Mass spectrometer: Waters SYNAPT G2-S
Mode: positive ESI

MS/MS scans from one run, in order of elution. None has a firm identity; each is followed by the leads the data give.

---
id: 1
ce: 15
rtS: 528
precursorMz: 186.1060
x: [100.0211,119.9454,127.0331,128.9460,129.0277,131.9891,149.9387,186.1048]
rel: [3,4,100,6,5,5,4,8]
assignment: [null,null,"C5H7N2S+ loss of C3H9N",null,null,null,null,"precursor"]
Ion formula probably C8H16N3S+. This spectrum alone may not be enough to confirm it.

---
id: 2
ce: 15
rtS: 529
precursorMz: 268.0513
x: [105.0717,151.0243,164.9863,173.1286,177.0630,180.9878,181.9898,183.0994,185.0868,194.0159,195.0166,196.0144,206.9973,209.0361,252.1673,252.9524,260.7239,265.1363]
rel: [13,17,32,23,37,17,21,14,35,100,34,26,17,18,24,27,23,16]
Ion formula probably C9H15KN3O2S+. Another ion of the same compound would help confirm this. Much of the strong signal is not assigned to this ion.

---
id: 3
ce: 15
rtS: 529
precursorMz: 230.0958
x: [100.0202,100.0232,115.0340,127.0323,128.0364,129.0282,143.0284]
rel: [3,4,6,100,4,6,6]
assignment: [null,null,null,"C5H7N2S+",null,null,"C5H7N2OS+ loss of C4H9NO"]
Composition C9H16N3O2S+; not identified further. A better scan would help confirm this.

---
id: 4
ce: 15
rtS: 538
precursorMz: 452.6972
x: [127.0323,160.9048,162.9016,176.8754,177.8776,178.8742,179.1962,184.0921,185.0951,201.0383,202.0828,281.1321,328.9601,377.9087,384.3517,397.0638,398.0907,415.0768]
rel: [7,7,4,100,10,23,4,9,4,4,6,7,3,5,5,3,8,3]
Likely inorganic or metal-containing ion. A better scan would help confirm this.

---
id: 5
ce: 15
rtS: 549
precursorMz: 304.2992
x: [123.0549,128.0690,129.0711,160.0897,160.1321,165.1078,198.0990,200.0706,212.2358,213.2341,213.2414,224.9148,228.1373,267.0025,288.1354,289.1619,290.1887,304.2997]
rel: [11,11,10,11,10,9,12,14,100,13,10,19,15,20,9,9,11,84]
Ion formula probably C21H38N+.

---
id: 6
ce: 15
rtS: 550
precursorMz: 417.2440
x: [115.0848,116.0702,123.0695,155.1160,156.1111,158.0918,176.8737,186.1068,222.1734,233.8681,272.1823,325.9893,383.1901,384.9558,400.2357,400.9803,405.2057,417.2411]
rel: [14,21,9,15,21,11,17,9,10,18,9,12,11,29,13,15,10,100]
By mass alone: 116.0702 C5H10NO2+. Formula: undetermined. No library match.

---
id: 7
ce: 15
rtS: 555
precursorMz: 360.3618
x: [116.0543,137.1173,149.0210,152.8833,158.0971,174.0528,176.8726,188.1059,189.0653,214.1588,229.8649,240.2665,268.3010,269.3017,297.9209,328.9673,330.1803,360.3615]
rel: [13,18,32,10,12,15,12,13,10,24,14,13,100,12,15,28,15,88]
Tentatively Cetalkonium, CCCCCCCCCCCCCCCC[N+](C)(C)Cc1ccccc1 or a related isomer (C25H46N, [M]+).

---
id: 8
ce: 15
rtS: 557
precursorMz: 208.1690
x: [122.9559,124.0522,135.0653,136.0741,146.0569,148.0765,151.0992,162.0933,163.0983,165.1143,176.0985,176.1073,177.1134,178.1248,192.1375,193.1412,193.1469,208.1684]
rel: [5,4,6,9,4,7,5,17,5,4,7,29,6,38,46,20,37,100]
Ion formula probably C13H22NO+.

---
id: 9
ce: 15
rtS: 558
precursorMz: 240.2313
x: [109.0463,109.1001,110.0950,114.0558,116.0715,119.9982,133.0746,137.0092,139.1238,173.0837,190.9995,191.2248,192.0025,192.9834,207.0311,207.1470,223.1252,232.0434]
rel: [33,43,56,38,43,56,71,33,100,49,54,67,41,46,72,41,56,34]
Formula: undetermined. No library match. The spectrum may be mixed.

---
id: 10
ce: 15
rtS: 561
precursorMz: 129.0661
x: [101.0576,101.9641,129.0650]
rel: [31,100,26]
Ion formula probably C5H9N2O2+. A better scan would help confirm this. Much of the strong signal is not assigned to this ion.

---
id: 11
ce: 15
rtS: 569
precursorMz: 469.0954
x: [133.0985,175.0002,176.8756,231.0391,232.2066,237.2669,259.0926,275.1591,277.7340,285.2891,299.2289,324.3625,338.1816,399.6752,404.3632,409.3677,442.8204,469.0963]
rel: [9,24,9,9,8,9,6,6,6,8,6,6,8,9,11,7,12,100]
Likely inorganic or metal-containing ion. A better scan would help confirm this.

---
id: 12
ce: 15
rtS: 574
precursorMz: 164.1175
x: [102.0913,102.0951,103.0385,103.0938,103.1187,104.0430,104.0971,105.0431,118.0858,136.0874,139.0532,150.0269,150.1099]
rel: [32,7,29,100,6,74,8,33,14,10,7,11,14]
Ion formula probably C7H16NO3+. The selected precursor is its M+2 isotope peak.

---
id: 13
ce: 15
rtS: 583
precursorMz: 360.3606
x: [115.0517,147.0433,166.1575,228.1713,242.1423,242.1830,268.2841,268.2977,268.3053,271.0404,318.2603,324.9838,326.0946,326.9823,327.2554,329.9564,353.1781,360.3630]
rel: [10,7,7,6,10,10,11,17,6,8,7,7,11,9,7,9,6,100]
Ion formula probably C25H46N+.

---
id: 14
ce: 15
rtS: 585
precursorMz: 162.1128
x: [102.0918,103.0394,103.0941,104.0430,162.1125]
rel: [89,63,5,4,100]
assignment: ["C5H12NO+ loss of C2H4O2","C4H7O3+ loss of C3H9N",null,null,"precursor"]
Likely formula C7H16NO3 ([M]+, ion C7H16NO3+).
Ranked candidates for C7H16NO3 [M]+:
  CC(=O)OC(O)C[N+](C)(C)C (in silico) 0.14
  Carnitine, C[N+](C)(C)CC(O)CC(=O)O 0.12
  (2-hydroxy-3-methoxy-3-oxopropyl)-trimethylazanium, COC(=O)C(O)C[N+](C)(C)C 0.06
  something else 0.68

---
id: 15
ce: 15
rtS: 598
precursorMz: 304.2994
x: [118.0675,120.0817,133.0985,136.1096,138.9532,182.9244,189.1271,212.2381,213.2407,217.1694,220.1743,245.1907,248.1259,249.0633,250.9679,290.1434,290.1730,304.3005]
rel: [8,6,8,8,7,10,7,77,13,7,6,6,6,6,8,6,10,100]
assignment: [null,"C8H10N+",null,null,null,null,null,"C14H30N+ loss of C7H8",null,null,null,null,null,null,null,null,null,"precursor"]
Tentatively Benzododecinium, CCCCCCCCCCCC[N+](C)(C)Cc1ccccc1 or a related isomer (C21H38N, [M]+).
Ranked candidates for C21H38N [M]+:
  Benzododecinium, CCCCCCCCCCCC[N+](C)(C)Cc1ccccc1 0.57
  something else 0.43

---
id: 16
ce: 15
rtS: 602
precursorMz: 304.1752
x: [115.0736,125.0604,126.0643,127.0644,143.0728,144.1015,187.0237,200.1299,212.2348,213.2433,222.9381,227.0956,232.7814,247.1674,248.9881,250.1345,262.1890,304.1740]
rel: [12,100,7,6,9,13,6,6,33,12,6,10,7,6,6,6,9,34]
By mass alone: 125.0604 C7H9O2+. Formula: undetermined. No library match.

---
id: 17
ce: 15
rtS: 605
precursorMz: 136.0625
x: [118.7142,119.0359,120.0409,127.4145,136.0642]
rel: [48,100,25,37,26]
Composition C5H6N5+; not identified further.

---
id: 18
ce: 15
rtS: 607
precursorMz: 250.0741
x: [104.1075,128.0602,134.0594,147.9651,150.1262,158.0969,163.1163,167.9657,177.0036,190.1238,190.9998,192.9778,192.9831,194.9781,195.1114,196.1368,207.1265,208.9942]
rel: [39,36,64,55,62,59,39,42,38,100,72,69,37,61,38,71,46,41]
By mass alone: 158.0969 C11H12N+, 104.1075 C5H14NO+. Formula: undetermined. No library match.

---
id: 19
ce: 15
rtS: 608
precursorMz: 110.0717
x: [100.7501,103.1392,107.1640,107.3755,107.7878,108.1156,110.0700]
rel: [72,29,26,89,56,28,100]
Composition C5H8N3+; not identified further. Possibly formed in the source. Much of the strong signal is not assigned to this ion.

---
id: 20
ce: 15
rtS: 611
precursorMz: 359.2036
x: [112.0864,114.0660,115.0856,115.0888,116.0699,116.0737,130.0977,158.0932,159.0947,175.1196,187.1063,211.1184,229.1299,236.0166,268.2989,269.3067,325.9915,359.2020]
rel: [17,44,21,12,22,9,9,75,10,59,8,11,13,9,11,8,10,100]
assignment: ["C5H10N3+","C4H8N3O+",null,null,"C5H10NO2+",null,"C5H12N3O+","C6H12N3O2+",null,"C6H15N4O2+",null,"C9H15N4O2+","C9H17N4O3+",null,null,null,null,"precursor"]
Likely formula C14H26N6O5 ([M+H]+, ion C14H27N6O5+).

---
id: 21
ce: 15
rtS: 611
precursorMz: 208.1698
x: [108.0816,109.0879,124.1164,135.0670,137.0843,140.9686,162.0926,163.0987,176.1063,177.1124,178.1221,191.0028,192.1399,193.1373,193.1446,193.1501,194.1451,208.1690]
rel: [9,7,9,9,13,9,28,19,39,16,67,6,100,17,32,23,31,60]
By mass alone: 108.0816 C7H10N+. Formula: undetermined. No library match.

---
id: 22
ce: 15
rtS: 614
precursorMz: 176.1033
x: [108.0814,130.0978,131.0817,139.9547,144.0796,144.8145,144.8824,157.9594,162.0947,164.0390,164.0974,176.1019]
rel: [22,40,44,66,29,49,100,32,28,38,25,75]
Composition C6H14N3O3+; not identified further. A better scan would help confirm this. Much of the strong signal is not assigned to this ion.

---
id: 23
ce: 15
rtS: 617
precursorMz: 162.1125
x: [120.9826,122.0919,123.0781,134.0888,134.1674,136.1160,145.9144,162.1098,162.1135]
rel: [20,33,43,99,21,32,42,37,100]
Composition C7H16NO3+; not identified further. A better scan would help confirm this. Much of the strong signal is not assigned to this ion.

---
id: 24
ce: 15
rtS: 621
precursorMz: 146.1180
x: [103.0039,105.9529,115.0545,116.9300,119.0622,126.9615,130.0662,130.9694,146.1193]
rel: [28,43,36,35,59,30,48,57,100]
Ion formula probably C7H16NO2+. A better scan would help confirm this. Much of the strong signal is not assigned to this ion.

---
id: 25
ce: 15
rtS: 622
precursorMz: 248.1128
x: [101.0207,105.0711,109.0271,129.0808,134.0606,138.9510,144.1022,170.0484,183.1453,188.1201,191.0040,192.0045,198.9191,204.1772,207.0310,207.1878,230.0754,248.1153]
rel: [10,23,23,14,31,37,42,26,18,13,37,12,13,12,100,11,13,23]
Ion formula probably C10H18NO6+. A better scan would help confirm this. Much of the strong signal is not assigned to this ion.
